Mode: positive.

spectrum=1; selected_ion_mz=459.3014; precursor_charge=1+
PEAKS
57.070|100.0 C4H9+
235.053|47.2
119.085|21.4 C9H11+
291.113|21.4 C16H20O3P+
236.054|20.3
91.054|16.6 C7H7+
95.047|16.5
150.052|8.3
348.178|8.3
81.070|7.3 C6H9+
//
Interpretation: Best ion formula, uncertain: C28H44O3P+. Confidence 0.58. Retention time: 9.1 min.
Candidates for C28H43O3P [M+H]+, with the chance of each: bis(2,4-ditert-butylphenyl) hydrogen phosphite, CC(C)(C)c1ccc(OP(O)Oc2ccc(C(C)(C)C)cc2C(C)(C)C)c(C(C)(C)C)c1 (16%); bis(4-tert-butylphenyl) 2-ethylhexyl phosphite, CCCCC(CC)COP(Oc1ccc(C(C)(C)C)cc1)Oc1ccc(C(C)(C)C)cc1 (4%); bis(3,5-ditert-butylphenyl) hydrogen phosphite, CC(C)(C)c1cc(OP(O)Oc2cc(C(C)(C)C)cc(C(C)(C)C)c2)cc(C(C)(C)C)c1 (3%); other (77%)

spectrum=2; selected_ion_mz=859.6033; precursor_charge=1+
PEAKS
441.296|100.0 C26H42NaO4+
442.300|54.6
859.612|19.7 C52H84NaO8+ (precursor)
457.965|12.0
799.538|10.4
774.426|10.1
778.402|8.3
474.828|6.0
715.322|4.5
443.300|4.5
//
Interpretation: The ion is C52H84NaO8+. A better scan would help confirm this. Confidence 0.96. Retention time: 9.8 min.

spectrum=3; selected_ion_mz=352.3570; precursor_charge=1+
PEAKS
352.355|100.0 C23H46NO+ (precursor)
95.086|2.5 C7H11+
89.056|2.0
57.070|1.7 C4H9+
//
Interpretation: Best ion formula, uncertain: C23H46NO+. A better scan would help confirm this. Confidence 0.82. Retention time: 9.9 min.

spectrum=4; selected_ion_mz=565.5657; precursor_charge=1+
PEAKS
310.310|100.0 C20H40NO+
282.279|57.1 C18H36NO+
283.282|31.5
311.312|19.8
312.313|10.8
96.087|8.3
281.294|8.1 C18H37N2+
309.327|6.9 C20H41N2+
57.070|6.8 C4H9+
89.059|5.6
//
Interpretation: Tentatively N-[2-(hexadecanoylamino)ethyl]octadecanamide, CCCCCCCCCCCCCCCCCC(=O)NCCNC(=O)CCCCCCCCCCCCCCC or a related isomer (C36H72N2O2, [M+H]+). Confidence 0.70. Retention time: 10.1 min.
Candidates for C36H72N2O2 [M+H]+, with the chance of each: N-[2-(hexadecanoylamino)ethyl]octadecanamide, CCCCCCCCCCCCCCCCCC(=O)NCCNC(=O)CCCCCCCCCCCCCCC (70%); other (30%)

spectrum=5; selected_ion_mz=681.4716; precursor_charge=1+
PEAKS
119.086|100.0 C9H11+
120.088|19.2
91.054|10.3 C7H7+
79.054|3.3
65.039|2.6
133.063|1.9
57.069|1.8
400.242|1.4
104.062|1.4
340.282|1.1
//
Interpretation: Best ion formula, uncertain: C42H65O7+. This ion alone may not settle the call. Confidence 0.59. Retention time: 10.6 min.

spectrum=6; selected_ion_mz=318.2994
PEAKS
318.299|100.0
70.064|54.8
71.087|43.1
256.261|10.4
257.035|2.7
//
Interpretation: Best ion formula, uncertain: C18H40NO3+. Confidence 0.89. Retention time: 10.6 min.

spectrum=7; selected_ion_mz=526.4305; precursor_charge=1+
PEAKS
71.084|100.0
89.059|83.4
270.243|62.7 C16H32NO2+
137.132|57.1 C10H17+
135.087|32.5
97.100|27.0
326.300|23.8
526.436|15.6 C27H60NO8+ (precursor)
//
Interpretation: The ion is C27H60NO8+. Class: Organooxygen compounds. A better scan would help confirm this. Confidence 0.95. Retention time: 11.1 min.

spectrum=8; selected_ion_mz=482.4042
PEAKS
67.055|100.0 C5H7+
72.080|78.9
272.238|62.5
278.813|53.2
304.117|31.4
202.157|30.7
279.809|26.8
323.809|21.1
220.118|16.2 C9H18NO5+
464.982|3.9
//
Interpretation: The ion is C25H56NO7+. A better scan would help confirm this. Confidence 0.93. Retention time: 11.1 min.

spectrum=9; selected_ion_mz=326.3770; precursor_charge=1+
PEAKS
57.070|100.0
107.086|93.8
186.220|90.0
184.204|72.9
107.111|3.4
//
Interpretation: The ion is C22H48N+. Retention time: 11.3 min.

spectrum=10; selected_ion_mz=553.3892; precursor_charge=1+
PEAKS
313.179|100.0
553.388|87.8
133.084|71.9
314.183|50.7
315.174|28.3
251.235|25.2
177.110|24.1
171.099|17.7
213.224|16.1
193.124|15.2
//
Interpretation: Best ion formula, uncertain: C30H58NaO5S+. A better scan would help confirm this. Retention time: 11.8 min.

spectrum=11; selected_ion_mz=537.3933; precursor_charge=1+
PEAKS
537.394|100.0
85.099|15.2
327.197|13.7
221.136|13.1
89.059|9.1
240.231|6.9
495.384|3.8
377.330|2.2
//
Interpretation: Best ion formula, uncertain: C35H53O4+. A better scan would help confirm this. Retention time: 11.8 min.

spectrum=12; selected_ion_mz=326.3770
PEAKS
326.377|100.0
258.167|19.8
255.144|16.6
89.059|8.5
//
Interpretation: Best ion formula, uncertain: C22H48N+. A better scan would help confirm this. Retention time: 12.6 min.

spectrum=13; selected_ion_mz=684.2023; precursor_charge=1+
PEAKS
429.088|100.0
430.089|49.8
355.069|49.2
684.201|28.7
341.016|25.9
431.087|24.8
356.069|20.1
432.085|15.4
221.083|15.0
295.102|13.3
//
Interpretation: Likely siloxane background ion. Confidence 0.95. Retention time: 12.8 min.

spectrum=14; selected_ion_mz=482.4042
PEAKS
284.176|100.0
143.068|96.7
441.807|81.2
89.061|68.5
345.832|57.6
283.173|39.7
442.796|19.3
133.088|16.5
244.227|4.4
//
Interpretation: Best ion formula, uncertain: C25H56NO7+. A better scan would help confirm this. Much of the strong signal is not assigned to this ion. Retention time: 13.1 min.

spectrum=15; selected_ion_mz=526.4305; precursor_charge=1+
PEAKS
195.102|100.0 C11H15O3+
121.102|68.3
55.055|61.9 C4H7+
286.239|47.8 C16H32NO3+
177.897|11.4
484.477|5.2
//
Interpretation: Best ion formula, uncertain: C27H60NO8+. A better scan would help confirm this. Confidence 0.78. Retention time: 13.3 min.

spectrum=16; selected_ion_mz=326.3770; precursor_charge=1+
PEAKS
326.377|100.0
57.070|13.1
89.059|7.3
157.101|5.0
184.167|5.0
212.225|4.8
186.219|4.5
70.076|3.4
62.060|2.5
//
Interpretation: Best ion formula, uncertain: C22H48N+. A better scan would help confirm this. Retention time: 14.0 min.

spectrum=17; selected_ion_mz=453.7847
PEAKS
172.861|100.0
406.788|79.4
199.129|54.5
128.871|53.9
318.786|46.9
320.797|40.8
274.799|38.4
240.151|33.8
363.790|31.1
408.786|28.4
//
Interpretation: Likely inorganic or metal-containing ion. Confidence 0.65. Retention time: 15.3 min.

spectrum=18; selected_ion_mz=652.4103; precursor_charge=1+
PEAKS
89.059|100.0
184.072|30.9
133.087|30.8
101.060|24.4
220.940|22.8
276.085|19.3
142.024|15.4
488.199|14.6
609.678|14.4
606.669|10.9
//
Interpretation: Fragments with one fitting formula: 101.060 C5H9O2+, 89.059 C4H9O2+. Often a marker: 89.059 (polyethylene glycol unit); isomers are possible. Retention time: 15.3 min.

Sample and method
Species: Tunicata
MS platform: 6545 Q-TOF LC/MS
Preparation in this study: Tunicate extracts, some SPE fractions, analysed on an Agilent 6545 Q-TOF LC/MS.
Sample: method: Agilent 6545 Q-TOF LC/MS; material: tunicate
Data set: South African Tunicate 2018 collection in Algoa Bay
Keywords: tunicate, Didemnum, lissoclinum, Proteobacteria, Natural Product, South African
